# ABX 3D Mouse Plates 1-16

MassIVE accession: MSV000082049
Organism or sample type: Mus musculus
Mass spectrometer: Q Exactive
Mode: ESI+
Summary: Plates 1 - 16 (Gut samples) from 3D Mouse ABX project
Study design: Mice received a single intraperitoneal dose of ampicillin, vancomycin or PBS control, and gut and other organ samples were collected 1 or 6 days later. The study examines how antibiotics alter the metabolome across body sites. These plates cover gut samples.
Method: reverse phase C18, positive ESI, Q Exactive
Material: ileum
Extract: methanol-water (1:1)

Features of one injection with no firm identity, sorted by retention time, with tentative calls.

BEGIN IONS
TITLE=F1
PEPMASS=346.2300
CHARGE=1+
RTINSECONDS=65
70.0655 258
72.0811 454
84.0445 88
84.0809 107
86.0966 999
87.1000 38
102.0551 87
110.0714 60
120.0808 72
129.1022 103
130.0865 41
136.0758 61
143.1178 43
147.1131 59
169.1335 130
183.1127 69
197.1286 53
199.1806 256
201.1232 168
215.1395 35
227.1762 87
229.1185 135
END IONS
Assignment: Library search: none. No formula scored well. Small ions: 129.1022 C6H13N2O+, 86.0966 C5H12N+, 84.0809 C5H10N+, 72.0811 C4H10N+, 70.0655 C4H8N+.

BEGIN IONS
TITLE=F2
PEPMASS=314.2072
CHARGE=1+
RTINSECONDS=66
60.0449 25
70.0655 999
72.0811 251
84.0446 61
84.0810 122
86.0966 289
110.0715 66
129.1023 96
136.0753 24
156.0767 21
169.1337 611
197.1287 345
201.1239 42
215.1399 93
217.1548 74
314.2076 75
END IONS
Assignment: Peaks explained: 197.1287 C10H17N2O2+, 169.1337 C9H17N2O+, 86.0966 C5H12N+, 70.0655 C4H8N+. Tentatively Pro-Val-Val, CC(C)C(NC(=O)C(NC(=O)C1CCCN1)C(C)C)C(=O)O or a related isomer (C15H27N3O4, [M+H]+). (p = 0.62).
Ranked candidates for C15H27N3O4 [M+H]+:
  Pro-Val-Val, CC(C)C(NC(=O)C(NC(=O)C1CCCN1)C(C)C)C(=O)O (0.62)
  something else (0.38)

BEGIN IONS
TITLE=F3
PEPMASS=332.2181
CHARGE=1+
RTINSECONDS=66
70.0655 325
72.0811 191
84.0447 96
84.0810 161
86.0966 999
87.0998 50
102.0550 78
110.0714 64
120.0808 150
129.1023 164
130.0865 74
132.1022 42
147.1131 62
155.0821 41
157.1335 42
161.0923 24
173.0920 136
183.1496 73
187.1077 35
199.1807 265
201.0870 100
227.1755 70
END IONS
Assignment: Peaks explained: 199.1807 C11H23N2O+, 129.1023 C6H13N2O+, 86.0966 C5H12N+, 84.0810 C5H10N+, 72.0811 C4H10N+, 70.0655 C4H8N+. Tentatively Leu-Ile-Ser, CCC(C)C(NC(=O)C(N)CC(C)C)C(=O)NC(CO)C(=O)O or a related isomer (C15H29N3O5, [M+H]+). (p = 0.51).
Ranked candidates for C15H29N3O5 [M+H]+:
  Leu-Leu-Ser, CC(C)CC(N)C(=O)NC(CC(C)C)C(=O)NC(CO)C(=O)O (0.15)
  Ile-Leu-Ser, CCC(C)C(N)C(=O)NC(CC(C)C)C(=O)NC(CO)C(=O)O (0.07)
  Leu-Ile-Ser, CCC(C)C(NC(=O)C(N)CC(C)C)C(=O)NC(CO)C(=O)O (0.06)
  something else (0.72)

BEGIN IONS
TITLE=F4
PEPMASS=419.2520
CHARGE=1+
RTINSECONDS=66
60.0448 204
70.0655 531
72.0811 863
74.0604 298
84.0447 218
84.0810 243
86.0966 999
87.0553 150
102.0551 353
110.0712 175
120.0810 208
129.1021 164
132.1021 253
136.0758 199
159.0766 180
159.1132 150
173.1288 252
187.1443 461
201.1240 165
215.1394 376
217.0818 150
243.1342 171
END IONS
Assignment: Tentative composition C18H35N4O7+. (p = 0.69)

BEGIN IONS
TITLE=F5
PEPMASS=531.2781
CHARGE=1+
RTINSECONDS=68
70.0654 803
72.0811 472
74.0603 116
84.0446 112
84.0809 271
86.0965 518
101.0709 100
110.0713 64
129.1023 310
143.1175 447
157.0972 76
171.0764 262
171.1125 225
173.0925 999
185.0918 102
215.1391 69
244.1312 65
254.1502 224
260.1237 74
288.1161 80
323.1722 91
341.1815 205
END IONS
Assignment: Tentative composition C22H39N6O9+. This spectrum alone may not be enough to confirm it. (p = 0.66)

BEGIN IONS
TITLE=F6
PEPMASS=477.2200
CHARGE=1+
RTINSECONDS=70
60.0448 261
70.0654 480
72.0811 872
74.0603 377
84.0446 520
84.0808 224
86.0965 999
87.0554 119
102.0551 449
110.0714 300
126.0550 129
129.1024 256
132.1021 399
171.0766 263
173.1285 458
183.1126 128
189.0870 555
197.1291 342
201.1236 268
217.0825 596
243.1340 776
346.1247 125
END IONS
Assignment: Tentative composition C23H30N6NaO4+. Another ion of the same compound would help confirm this. (p = 0.68)

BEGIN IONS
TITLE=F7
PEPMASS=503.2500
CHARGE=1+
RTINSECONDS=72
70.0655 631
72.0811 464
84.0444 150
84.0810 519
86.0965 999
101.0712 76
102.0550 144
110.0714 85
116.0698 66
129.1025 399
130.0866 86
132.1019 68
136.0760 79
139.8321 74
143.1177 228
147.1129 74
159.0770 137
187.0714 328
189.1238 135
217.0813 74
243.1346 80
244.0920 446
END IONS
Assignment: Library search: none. Candidate ion formulas, none certain: C25H35N4O7+, score 0.12. Small ions: 129.1025 C6H13N2O+, 86.0965 C5H12N+, 84.0810 C5H10N+, 72.0811 C4H10N+, 70.0655 C4H8N+.

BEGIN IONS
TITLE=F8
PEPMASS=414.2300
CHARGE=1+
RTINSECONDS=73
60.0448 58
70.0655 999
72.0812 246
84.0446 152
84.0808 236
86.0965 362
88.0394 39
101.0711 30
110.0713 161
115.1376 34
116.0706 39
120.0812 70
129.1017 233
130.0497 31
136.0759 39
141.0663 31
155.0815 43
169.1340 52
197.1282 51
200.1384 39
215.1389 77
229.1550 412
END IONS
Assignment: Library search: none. No formula scored well. Small ions: 110.0713 C5H8N3+, 86.0965 C5H12N+, 84.0808 C5H10N+, 72.0812 C4H10N+, 70.0655 C4H8N+.

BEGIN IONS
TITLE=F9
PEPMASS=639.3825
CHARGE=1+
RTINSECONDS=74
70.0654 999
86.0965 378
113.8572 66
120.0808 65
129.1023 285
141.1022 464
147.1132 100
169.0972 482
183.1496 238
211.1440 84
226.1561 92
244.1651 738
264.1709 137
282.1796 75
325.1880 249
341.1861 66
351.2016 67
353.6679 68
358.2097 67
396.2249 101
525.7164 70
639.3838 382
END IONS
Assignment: Tentatively CC(C)CC(NC(=O)C1CCCN1C(=O)C(C)N)C(=O)NC(CC(N)=O)C(=O)N1CCCC1C(=O)NC(CCCCN)C(=O)O or a related isomer (C29H50N8O8, [M+H]+). (p = 0.52).
Ranked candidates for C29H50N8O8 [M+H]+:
  CC(C)CC(NC(=O)C1CCCN1C(=O)C(C)N)C(=O)NC(CC(N)=O)C(=O)N1CCCC1C(=O)NC(CCCCN)C(=O)O (0.28)
  something else (0.72)

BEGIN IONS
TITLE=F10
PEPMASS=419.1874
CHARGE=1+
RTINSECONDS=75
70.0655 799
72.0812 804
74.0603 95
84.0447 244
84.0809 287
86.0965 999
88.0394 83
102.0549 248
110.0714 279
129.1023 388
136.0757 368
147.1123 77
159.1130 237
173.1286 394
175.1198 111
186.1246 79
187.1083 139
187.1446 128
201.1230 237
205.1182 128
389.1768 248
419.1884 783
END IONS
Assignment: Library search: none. No formula scored well. Precursor loses CH2O to 389.1768. Small ions: 173.1286 C8H17N2O2+, 129.1023 C6H13N2O+, 86.0965 C5H12N+, 72.0812 C4H10N+, 70.0655 C4H8N+.

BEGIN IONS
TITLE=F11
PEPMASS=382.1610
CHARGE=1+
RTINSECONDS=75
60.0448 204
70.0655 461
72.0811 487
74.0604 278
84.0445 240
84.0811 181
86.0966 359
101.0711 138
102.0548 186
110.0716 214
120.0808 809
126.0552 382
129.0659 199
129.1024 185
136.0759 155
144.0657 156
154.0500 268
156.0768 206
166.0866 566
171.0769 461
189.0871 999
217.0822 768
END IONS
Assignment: Tentatively Asp-Thr-Phe, CC(O)C(NC(=O)C(N)CC(=O)O)C(=O)NC(Cc1ccccc1)C(=O)O or a related isomer (C17H23N3O7, [M+H]+). (p = 0.52).
Ranked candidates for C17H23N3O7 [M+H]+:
  Thr-Asp-Phe, CC(O)C(N)C(=O)NC(CC(=O)O)C(=O)NC(Cc1ccccc1)C(=O)O (0.11)
  Asp-Thr-Phe, CC(O)C(NC(=O)C(N)CC(=O)O)C(=O)NC(Cc1ccccc1)C(=O)O (0.07)
  Glu-Ser-Phe, NC(CCC(=O)O)C(=O)NC(CO)C(=O)NC(Cc1ccccc1)C(=O)O (0.03)
  something else (0.79)

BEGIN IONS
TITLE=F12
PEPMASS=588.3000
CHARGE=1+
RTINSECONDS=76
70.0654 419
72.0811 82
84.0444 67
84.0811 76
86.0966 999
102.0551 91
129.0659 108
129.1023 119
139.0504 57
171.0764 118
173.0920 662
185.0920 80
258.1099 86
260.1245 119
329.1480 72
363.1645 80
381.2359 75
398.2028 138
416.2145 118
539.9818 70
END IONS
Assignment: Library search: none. No formula scored well. Small ions: 173.0920 C7H13N2O3+, 171.0764 C7H11N2O3+, 129.1023 C6H13N2O+, 86.0966 C5H12N+, 70.0654 C4H8N+.

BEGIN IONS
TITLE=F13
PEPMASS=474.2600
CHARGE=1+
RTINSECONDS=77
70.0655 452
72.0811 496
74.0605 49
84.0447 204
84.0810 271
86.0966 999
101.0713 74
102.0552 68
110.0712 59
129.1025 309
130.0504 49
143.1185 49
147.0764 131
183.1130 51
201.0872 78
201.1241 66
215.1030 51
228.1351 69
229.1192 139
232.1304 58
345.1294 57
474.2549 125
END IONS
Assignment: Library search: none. Candidate ion formulas, none certain: C25H36N3O6+, score 0.39. Small ions: 129.1025 C6H13N2O+, 86.0966 C5H12N+, 84.0810 C5H10N+, 72.0811 C4H10N+, 70.0655 C4H8N+.

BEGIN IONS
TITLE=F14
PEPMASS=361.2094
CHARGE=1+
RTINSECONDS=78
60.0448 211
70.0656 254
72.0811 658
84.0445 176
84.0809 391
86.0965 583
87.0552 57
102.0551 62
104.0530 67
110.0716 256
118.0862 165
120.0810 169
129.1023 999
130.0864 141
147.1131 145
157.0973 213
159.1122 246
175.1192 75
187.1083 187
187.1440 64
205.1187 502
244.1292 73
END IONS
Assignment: C15H29N4O6+; most likely C15H28N4O6 as [M+H]+. No structure assigned. (p = 0.80).
Ranked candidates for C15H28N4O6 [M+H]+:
  CC(C)C(NC(=O)C(CO)NC(=O)C(NC(=O)CN)C(C)C)C(=O)O (in silico) (0.17)
  something else (0.83)

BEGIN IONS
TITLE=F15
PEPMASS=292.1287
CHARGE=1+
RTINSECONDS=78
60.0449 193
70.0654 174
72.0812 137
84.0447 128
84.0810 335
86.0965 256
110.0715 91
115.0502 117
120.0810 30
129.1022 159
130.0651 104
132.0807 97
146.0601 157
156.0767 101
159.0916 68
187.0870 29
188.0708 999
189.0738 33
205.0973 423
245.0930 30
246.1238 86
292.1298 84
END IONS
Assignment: Main product ions: 205.0973 C11H13N2O2+, 188.0708 C11H10NO2+, 84.0810 C5H10N+. [M+H]+ of C14H17N3O4; probably NC(CO)C(=O)NC(Cc1c[nH]c2ccccc12)C(=O)O or a near isomer. Likely class: Carboxylic acids and derivatives. (p = 0.73).
Ranked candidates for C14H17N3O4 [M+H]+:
  NC(CO)C(=O)NC(Cc1c[nH]c2ccccc12)C(=O)O (0.73)
  something else (0.27)

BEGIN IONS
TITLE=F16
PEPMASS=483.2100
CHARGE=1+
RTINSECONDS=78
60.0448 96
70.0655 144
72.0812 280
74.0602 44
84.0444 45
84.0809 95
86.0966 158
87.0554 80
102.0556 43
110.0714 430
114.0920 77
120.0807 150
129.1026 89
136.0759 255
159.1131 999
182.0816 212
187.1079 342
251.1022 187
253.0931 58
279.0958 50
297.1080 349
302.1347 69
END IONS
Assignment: Assigned ions: 297.1080 C13H17N2O6+, 159.1131 C7H15N2O2+, 110.0714 C5H8N3+. C21H31N4O9+; most likely C21H30N4O9 as [M+H]+. No structure assigned. (p = 0.79)

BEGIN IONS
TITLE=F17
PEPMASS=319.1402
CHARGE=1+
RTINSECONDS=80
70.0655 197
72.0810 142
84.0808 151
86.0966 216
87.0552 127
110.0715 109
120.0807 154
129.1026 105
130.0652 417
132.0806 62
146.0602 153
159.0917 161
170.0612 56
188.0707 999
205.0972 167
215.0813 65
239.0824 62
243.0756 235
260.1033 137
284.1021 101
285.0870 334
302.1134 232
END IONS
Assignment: [M+H]+ of C15H18N4O4; probably Asn-Trp, NC(=O)CC(N)C(=O)NC(Cc1c[nH]c2ccccc12)C(=O)O or a near isomer. (p = 0.74).
Ranked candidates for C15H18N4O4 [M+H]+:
  Asn-Trp, NC(=O)CC(N)C(=O)NC(Cc1c[nH]c2ccccc12)C(=O)O (0.74)
  something else (0.26)

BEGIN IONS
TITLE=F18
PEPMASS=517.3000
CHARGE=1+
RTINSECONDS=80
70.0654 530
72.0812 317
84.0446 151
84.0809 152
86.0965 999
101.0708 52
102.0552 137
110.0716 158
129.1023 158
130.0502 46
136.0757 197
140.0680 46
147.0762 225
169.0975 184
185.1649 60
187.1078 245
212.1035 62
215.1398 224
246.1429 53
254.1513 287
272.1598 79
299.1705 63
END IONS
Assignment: Tentative composition C22H41N6O8+. (p = 0.73)

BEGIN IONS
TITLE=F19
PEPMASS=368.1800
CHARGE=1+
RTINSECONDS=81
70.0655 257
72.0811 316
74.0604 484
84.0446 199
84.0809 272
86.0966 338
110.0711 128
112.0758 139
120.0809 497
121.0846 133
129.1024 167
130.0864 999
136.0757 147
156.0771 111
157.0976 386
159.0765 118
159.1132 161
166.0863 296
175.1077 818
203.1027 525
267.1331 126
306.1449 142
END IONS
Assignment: Fragment formulas: 203.1027 C8H15N2O4+, 175.1077 C7H15N2O3+, 130.0864 C6H12NO2+. Tentatively Thr-Thr-Phe, CC(O)C(N)C(=O)NC(C(=O)NC(Cc1ccccc1)C(=O)O)C(C)O or a related isomer (C17H25N3O6, [M+H]+). (p = 0.68).
Ranked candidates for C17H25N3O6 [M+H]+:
  Thr-Thr-Phe, CC(O)C(N)C(=O)NC(C(=O)NC(Cc1ccccc1)C(=O)O)C(C)O (0.68)
  something else (0.32)

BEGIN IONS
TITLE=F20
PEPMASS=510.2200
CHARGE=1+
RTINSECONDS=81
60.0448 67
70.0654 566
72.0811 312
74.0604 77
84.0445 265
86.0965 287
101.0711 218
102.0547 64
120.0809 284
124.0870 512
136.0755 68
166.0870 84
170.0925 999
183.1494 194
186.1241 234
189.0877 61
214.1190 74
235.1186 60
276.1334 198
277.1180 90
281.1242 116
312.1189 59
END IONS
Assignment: C22H32N5O9+; most likely C22H31N5O9 as [M+H]+. No structure assigned. This scan alone may not settle the call. (p = 0.75).
Ranked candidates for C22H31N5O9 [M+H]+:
  CC(=O)NC(CO)C(=O)NC(CCC(N)=O)C(=O)NC(C)C(=O)NC(Cc1ccc(O)cc1)C(=O)O (in silico) (0.10)
  something else (0.90)

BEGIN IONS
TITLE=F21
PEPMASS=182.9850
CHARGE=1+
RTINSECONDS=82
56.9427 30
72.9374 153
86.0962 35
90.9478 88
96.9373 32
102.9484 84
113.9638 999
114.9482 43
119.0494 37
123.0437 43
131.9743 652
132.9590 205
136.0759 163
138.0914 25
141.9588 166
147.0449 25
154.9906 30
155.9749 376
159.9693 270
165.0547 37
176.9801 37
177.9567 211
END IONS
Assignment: Reads as inorganic or metal-containing ion. (p = 0.80)

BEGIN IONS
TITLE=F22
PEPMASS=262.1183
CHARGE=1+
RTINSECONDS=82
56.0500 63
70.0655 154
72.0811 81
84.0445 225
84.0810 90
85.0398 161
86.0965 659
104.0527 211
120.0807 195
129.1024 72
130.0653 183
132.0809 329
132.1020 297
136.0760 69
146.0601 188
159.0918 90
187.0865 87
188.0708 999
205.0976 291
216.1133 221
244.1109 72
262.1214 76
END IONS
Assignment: [M+H]+ of C13H15N3O3; probably Glycyl-tryptophan, NCC(=O)NC(Cc1c[nH]c2ccccc12)C(=O)O or a near isomer. (p = 0.74).
Ranked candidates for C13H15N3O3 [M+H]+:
  Glycyl-tryptophan, NCC(=O)NC(Cc1c[nH]c2ccccc12)C(=O)O (0.74)
  something else (0.26)
